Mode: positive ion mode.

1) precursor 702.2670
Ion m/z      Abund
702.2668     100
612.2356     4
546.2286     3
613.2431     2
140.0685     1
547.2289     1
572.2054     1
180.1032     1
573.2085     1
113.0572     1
Formula: undetermined. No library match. RT 4.5 min.

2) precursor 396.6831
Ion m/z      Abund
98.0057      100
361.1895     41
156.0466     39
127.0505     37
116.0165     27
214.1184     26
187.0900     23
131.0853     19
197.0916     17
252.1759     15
Low-mass fragments fit 131.0853 C10H11+. Formula: undetermined. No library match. RT 4.7 min.

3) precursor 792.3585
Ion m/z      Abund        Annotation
606.2748     100
607.2778     39
792.3578     13           C40H54N7O6S2+ precursor
545.2590     13
98.0056      12           C4H4NS+
608.2771     11
562.2854     10
448.2606     10
491.2657     9
446.2455     7
[M+H]+ of C40H53N7O6S2; best candidate, uncertain: CN(Cc1csc(C(C)(C)O)n1)C(=O)NC(CCN1CCOCC1)C(=O)NC(CCC(Cc1ccccc1)NC(=O)OCc1cncs1)Cc1ccccc1. Class: Carboxylic acids and derivatives. Confidence 0.60. RT 4.7 min.
Candidates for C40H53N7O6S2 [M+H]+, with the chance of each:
  CN(Cc1csc(C(C)(C)O)n1)C(=O)NC(CCN1CCOCC1)C(=O)NC(CCC(Cc1ccccc1)NC(=O)OCc1cncs1)Cc1ccccc1: 0.60
  CC(CO)c1nc(CN(C)C(=O)NC(CCN2CCOCC2)C(=O)NC(CCC(Cc2ccccc2)NC(=O)OCc2cncs2)Cc2ccccc2)cs1 (in silico): 0.04
  not listed: 0.36

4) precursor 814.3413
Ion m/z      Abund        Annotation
814.3398     100          C40H53N7NaO6S2+ precursor
756.2974     27
757.3026     14           C39H50N4NaO6S2+
628.2573     11
758.2980     6
641.2899     4
629.2590     3
442.1576     2
642.2885     1
759.2965     1
Best ion formula, uncertain: C40H53N7NaO6S2+. Confidence 0.74. RT 4.7 min.

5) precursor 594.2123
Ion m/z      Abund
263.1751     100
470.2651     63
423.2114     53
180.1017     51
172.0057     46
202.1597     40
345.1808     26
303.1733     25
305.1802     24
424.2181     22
Formula: undetermined. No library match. RT 4.8 min.

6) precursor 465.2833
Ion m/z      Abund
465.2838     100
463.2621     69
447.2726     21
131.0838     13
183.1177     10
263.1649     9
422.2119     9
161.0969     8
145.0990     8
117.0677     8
Best ion formula, uncertain: C26H41O7+. RT 4.8 min.

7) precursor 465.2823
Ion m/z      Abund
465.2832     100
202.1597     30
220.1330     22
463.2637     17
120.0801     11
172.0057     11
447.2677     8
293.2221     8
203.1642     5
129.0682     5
Low-mass fragments fit 120.0801 C8H10N+. Formula: undetermined. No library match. RT 4.9 min.

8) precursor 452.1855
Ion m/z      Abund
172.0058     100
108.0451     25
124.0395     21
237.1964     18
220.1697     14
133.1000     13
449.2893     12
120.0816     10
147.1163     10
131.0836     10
Low-mass fragments fit 147.1163 C11H15+, 133.1000 C10H13+, 124.0395 C6H6NO2+. Formula: undetermined. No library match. RT 5.0 min.

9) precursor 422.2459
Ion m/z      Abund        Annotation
130.0647     100          C9H8N+
255.1489     84           C16H19N2O+
297.1595     37           C18H21N2O2+
295.1442     21           C18H19N2O2+
185.1060     20           C12H13N2+
256.1525     17
180.1016     16           C10H14NO2+
168.1017     13           C9H14NO2+
131.0687     11
199.1230     11           C13H15N2+
Likely formula C25H31N3O3 ([M+H]+, ion C25H32N3O3+). A better scan would help confirm this. Confidence 0.72. RT 5.0 min.

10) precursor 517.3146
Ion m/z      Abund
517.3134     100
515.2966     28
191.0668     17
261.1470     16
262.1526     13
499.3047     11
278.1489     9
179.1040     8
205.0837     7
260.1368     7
Mass differences fit H2O to 499.3047. Formula: undetermined. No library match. RT 5.0 min.

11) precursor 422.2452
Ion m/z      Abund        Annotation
295.1465     100          C23H19+
130.0656     32           C9H8N+
166.0860     29           C9H12NO2+
255.1489     22           C16H19N2O+
169.0993     15
107.0851     14           C8H11+
133.1004     13           C10H13+
147.1156     12           C11H15+
81.0700      12           C6H9+
140.0518     11
Likely formula C25H31N3O3 ([M+H]+, ion C25H32N3O3+). A better scan would help confirm this. Confidence 0.81. RT 5.0 min.

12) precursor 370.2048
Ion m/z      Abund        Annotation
132.0119     100          C4H6NO2S+
310.1823     43           C17H28NO2S+
324.1986     35           C18H30NO2S+
264.1781     22           C16H26NS+
146.0256     12           C5H8NO2S+
105.0697     12           C8H9+
192.0323     11           C6H10NO4S+
119.0848     10           C9H11+
93.0709      10
91.0536      9            C7H7+
Best ion formula, uncertain: C19H32NO4S+. Confidence 0.62. RT 5.1 min.

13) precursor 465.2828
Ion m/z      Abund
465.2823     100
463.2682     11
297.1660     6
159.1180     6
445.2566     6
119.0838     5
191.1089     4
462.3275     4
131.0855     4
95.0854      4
Low-mass fragments fit 131.0855 C10H11+, 95.0854 C7H11+. Formula: undetermined. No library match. RT 5.1 min.

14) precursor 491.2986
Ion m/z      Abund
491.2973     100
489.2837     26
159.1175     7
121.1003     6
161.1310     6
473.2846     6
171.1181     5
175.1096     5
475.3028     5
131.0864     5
Best ion formula, uncertain: C26H44NaO7+. A better scan would help confirm this. RT 5.2 min.

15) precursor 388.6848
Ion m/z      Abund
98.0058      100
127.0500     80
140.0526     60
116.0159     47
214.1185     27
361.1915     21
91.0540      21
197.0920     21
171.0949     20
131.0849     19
Low-mass fragments fit 131.0849 C10H11+, 127.0500 C5H7N2O2+, 91.0540 C7H7+. Formula: undetermined. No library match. RT 5.2 min.

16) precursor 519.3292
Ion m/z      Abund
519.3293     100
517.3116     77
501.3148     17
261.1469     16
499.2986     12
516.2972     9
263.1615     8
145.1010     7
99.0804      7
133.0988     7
Best ion formula, uncertain: C28H48NaO7+. RT 5.3 min.

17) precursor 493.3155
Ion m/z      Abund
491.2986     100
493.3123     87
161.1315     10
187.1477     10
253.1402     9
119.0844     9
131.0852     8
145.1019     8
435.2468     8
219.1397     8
Best ion formula, uncertain: C28H45O7+. RT 5.4 min.

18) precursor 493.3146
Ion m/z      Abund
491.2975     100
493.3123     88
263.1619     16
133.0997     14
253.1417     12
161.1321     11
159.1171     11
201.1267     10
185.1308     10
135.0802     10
Low-mass fragments fit 161.1321 C12H17+, 159.1171 C12H15+, 135.0802 C9H11O+. Formula: undetermined. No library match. RT 5.5 min.

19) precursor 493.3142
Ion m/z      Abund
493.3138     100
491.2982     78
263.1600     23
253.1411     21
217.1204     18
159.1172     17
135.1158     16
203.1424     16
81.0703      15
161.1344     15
Best ion formula, uncertain: C28H45O7+. RT 5.5 min.

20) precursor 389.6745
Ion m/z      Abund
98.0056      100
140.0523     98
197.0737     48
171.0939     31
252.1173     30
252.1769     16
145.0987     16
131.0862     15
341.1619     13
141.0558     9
Formula: undetermined. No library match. RT 5.5 min.

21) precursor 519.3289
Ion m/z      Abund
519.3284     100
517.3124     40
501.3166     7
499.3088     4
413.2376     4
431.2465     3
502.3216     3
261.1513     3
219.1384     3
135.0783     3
Best ion formula, uncertain: C28H48NaO7+. RT 5.5 min.

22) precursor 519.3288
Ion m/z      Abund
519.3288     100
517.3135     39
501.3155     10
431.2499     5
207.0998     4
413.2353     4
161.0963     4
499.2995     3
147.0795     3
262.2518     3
Best ion formula, uncertain: C28H48NaO7+. RT 5.6 min.

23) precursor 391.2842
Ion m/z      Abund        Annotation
325.2518     100          C23H33O+
147.1160     91           C11H15+
145.1007     61           C11H13+
213.1638     33           C16H21+
199.1486     32
307.2410     26           C23H31+
326.2549     25
353.2456     23
371.2579     21
309.2571     20           C23H33+
[M+H]+ of C24H38O4; best candidate, uncertain: 12-Ketolithocholic acid, CC(CCC(=O)O)C1CCC2C3CCC4CC(O)CCC4(C)C3CC(=O)C12C. Confidence 0.51. RT 5.6 min.
Candidates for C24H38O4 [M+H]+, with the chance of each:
  12-Ketolithocholic acid, CC(CCC(=O)O)C1CCC2C3CCC4CC(O)CCC4(C)C3CC(=O)C12C: 0.51
  7beta-Hydroxy-12-oxo-5beta-cholan-24-oic Acid, CC(CCC(=O)O)C1CCC2C3C(O)CC4CCCCC4(C)C3CC(=O)C12C: 0.04
  not listed: 0.45

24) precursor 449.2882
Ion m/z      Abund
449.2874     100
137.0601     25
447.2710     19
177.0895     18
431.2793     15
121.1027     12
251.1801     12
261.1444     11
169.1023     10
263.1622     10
Best ion formula, uncertain: C26H41O6+. RT 5.8 min.

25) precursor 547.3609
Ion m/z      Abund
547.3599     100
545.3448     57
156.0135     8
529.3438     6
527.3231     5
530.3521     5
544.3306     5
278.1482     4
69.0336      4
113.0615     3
Best ion formula, uncertain: C30H52NaO7+. A better scan would help confirm this. RT 6.0 min.

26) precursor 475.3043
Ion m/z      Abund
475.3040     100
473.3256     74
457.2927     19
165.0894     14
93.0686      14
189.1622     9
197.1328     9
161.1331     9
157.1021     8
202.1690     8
Best ion formula, uncertain: C28H43O6+. RT 6.0 min.

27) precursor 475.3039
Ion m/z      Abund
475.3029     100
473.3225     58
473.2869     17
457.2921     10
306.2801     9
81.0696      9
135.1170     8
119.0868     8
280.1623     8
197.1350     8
Best ion formula, uncertain: C28H43O6+. RT 6.0 min.

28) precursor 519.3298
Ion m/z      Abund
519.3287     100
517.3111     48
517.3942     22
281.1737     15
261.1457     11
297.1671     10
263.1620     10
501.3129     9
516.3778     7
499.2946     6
Best ion formula, uncertain: C28H48NaO7+. RT 6.1 min.

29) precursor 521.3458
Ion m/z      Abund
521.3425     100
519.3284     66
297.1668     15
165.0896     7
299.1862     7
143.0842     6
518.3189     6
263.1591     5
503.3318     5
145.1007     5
Best ion formula, uncertain: C30H49O7+. This spectrum alone may not be enough to confirm it. RT 6.2 min.

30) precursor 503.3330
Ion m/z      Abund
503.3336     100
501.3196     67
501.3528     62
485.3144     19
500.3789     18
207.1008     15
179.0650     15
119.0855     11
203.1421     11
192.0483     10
Best ion formula, uncertain: C28H48NaO6+. RT 6.4 min.

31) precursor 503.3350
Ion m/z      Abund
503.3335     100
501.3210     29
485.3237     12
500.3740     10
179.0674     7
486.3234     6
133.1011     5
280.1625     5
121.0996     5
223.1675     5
Best ion formula, uncertain: C28H48NaO6+. RT 6.5 min.

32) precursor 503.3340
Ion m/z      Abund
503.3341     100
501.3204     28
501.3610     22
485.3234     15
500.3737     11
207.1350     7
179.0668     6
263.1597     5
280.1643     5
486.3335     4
Best ion formula, uncertain: C28H48NaO6+. RT 6.5 min.

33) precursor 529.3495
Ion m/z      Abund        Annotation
529.3494     100          C30H50NaO6+ precursor
527.3340     21
249.1810     11           C14H26NaO2+
221.1536     10           C14H21O2+
345.2853     10
203.1780     9            C15H23+
123.1143     9
260.1330     8
149.1340     8
109.1004     8            C8H13+
Best ion formula, uncertain: C30H50NaO6+. Confidence 0.55. RT 6.5 min.

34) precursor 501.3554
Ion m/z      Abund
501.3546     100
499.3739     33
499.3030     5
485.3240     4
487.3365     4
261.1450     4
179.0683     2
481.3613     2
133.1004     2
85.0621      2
Best ion formula, uncertain: C29H50NaO5+. Another ion of the same compound would help confirm this. RT 6.6 min.

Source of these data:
Organism: Homo sapiens
Acquired on: maXis
Study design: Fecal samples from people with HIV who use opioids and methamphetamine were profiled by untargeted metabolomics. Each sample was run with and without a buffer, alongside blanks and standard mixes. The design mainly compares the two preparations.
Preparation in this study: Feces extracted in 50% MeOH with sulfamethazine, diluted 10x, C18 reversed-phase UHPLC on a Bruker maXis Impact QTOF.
Method: C18 RP-UHPLC, Bruker maXis Impact
Treatment: no buffer
Material: feces
Extract: 50% methanol
Clinical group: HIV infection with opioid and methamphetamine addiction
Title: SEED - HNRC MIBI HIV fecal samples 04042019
Keywords: CMI, SEED, HIV, fecal, Human
